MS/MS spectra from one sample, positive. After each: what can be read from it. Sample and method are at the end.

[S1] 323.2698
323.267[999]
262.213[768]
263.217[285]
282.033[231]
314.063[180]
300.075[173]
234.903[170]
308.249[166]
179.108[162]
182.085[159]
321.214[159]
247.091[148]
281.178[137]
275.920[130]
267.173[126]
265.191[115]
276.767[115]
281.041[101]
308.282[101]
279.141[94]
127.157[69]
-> Ion formula C17H36N2NaO2+; adduct and structure open. This ion alone may not settle the call. Much of the strong signal is not assigned to this ion. It comes off at 4.8 min.

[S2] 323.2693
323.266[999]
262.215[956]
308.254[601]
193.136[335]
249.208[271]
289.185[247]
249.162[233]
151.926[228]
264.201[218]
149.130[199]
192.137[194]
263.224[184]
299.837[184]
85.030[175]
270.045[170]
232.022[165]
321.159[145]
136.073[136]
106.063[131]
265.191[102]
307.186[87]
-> Ion formula C17H36N2NaO2+; adduct and structure open. This ion alone may not settle the call. It comes off at 4.8 min.

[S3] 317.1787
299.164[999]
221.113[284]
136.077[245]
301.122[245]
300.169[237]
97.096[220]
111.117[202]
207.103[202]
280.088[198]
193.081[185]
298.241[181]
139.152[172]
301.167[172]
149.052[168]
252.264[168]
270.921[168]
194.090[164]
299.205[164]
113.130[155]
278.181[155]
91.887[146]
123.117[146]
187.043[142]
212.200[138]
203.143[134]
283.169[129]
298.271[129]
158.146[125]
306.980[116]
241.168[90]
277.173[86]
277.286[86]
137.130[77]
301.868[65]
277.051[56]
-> Tentative composition C19H25O4+. A better scan would help confirm this. Much of the strong signal is not assigned to this ion. It comes off at 4.9 min.

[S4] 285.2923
285.290[999] <precursor>
240.233[528] <C15H30NO+ (C2H7N lost)>
109.099[108]
241.236[106]
92.860[52]
201.192[44]
205.121[43]
95.088[40]
192.068[37]
151.069[36]
164.081[35]
254.071[33]
239.740[31]
156.102[29]
221.853[29]
183.172[28]
129.949[27]
179.105[27]
239.771[27]
239.913[27]
262.238[27]
105.035[26]
203.146[25]
240.971[25]
209.154[21]
-> C17H37N2O+; most likely C17H36N2O as [M+H]+. No structure assigned. Estimated probability 0.89. It comes off at 4.9 min.
Structure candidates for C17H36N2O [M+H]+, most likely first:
N-[3-(Dimethylamino)propyl]dodecanamide, CCCCCCCCCCCC(=O)NCCCN(C)C 17%
N-[2-(dimethylamino)ethyl]tridecanamide, CCCCCCCCCCCCC(=O)NCCN(C)C 6%
N-[3-(ethylamino)propyl]dodecanamide, CCCCCCCCCCCC(=O)NCCCNCC 4%
something else 73%

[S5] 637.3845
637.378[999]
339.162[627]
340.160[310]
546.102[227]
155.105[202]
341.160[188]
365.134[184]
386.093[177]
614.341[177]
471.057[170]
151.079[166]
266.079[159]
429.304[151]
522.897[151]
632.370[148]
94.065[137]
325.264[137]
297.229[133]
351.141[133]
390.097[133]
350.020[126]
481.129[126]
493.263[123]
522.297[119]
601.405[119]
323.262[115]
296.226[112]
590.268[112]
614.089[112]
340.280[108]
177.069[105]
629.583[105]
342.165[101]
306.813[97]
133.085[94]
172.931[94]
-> Losses from the precursor: HCl to 601.405. It comes off at 4.9 min.

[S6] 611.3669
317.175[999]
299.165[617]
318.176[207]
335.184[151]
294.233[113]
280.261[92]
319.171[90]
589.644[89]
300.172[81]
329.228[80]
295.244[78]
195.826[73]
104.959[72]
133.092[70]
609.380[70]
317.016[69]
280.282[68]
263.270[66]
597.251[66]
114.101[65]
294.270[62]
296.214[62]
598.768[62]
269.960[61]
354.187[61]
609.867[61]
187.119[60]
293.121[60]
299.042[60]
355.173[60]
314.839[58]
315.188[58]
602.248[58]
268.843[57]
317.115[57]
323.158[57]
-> Ion formula C28H60NaO8S2+; adduct and structure open. This ion alone may not settle the call. It comes off at 5.0 min.

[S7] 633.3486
339.156[999] <C19H21N3O3+•>
338.274[149] <C23H34N2+•>
340.161[141]
339.204[94] <C16H27N4O4+>
341.152[69] <C24H21O2+>
118.884[58]
335.253[53]
279.795[50]
355.176[49] <C19H23N4O3+>
487.202[41] <C32H27N2O3+>
630.345[41]
577.331[41]
333.137[40]
479.367[40]
219.101[39]
259.111[39]
302.138[39]
340.257[39]
171.149[38]
373.192[38]
630.855[38]
348.361[34]
631.054[34]
203.881[34]
401.288[34]
250.035[33]
316.287[33]
631.269[33]
296.218[32]
353.159[32]
449.202[32]
75.006[31]
347.189[31]
371.220[30]
366.152[29]
125.109[28]
-> Tentative composition C39H45N4O4+. Estimated probability 0.59. It comes off at 5.0 min.

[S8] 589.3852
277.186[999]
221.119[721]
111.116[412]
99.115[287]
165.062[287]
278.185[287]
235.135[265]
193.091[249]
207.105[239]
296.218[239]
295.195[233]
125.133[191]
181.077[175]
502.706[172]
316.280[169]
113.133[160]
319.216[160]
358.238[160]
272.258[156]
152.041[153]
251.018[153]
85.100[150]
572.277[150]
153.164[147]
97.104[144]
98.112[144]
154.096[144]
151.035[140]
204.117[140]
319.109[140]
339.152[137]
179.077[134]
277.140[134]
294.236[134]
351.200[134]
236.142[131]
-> Ion formula C28H61O8S2+; adduct and structure open. A better scan would help confirm this. It comes off at 5.0 min.

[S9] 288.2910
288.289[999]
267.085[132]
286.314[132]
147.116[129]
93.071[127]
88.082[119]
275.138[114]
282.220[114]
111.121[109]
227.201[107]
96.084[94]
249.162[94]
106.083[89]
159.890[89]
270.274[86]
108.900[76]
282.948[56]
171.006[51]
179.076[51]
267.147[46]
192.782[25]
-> Tentative composition C17H38NO2+. A better scan would help confirm this. It comes off at 5.0 min.

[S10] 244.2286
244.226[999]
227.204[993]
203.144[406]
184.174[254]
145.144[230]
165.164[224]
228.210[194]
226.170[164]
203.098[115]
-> Tentative composition C14H30NO2+. It comes off at 5.0 min.

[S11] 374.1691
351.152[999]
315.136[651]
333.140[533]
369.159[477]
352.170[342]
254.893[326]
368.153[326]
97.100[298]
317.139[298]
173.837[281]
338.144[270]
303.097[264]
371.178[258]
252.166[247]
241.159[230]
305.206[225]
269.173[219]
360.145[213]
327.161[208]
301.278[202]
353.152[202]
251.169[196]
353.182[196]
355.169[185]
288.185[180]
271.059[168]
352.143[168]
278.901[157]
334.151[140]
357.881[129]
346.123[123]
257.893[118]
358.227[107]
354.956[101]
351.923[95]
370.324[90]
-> Losses from the precursor: 2 H2O to 338.144. It comes off at 5.0 min.

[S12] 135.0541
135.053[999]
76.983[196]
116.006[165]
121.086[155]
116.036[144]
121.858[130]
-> Tentative composition C5H8N2NaO+. This ion alone may not settle the call. It comes off at 5.0 min.

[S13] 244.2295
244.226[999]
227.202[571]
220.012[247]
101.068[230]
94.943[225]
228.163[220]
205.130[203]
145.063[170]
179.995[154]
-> Ion formula C14H30NO2+; adduct and structure open. It comes off at 5.1 min.

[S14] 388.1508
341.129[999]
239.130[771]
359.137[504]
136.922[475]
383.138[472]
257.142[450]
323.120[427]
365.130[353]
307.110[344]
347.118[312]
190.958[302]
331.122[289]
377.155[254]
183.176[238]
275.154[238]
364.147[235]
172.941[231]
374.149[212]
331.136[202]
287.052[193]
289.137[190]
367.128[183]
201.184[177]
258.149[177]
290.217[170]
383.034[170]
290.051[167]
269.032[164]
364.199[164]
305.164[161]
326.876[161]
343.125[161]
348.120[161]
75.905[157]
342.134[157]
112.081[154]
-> Losses from the precursor: CH3NO to 343.125. It comes off at 5.3 min.

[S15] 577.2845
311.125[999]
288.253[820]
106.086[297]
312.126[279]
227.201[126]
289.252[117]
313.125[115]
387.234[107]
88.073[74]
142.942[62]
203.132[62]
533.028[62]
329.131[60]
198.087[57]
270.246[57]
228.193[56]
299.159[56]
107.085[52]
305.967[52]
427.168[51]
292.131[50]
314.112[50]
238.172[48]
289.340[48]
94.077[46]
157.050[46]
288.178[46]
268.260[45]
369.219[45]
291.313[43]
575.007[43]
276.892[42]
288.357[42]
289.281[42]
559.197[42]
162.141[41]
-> Not annotated. It comes off at 5.3 min.

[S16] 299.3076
268.262[999] <C17H34NO+ (CH5N lost)>
299.307[871] <precursor>
269.268[196]
282.280[135] <C18H36NO+ (NH3 lost)>
240.233[118] <C15H30NO+ (C3H9N lost)>
219.213[102]
270.274[102]
268.298[97]
253.805[86]
109.103[80]
297.285[73]
229.198[71]
282.216[64]
288.222[64]
225.235[58]
283.289[58]
127.901[55]
185.147[55]
227.791[48]
245.036[38]
255.211[36]
281.832[33]
289.838[33]
274.696[25]
247.786[22]
-> C18H39N2O+; most likely C18H38N2O as [M+H]+. No structure assigned. Estimated probability 0.81. It comes off at 5.3 min.

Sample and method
Organism: Homo sapiens
MS platform: maXis
Extract: ethanol-water (1:1)
Material: hand skin swab
Clinical group: healthy
Method: C18 reverse phase, ESI positive, maXis
Data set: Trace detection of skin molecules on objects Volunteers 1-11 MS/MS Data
Keywords: proteomics
Accession: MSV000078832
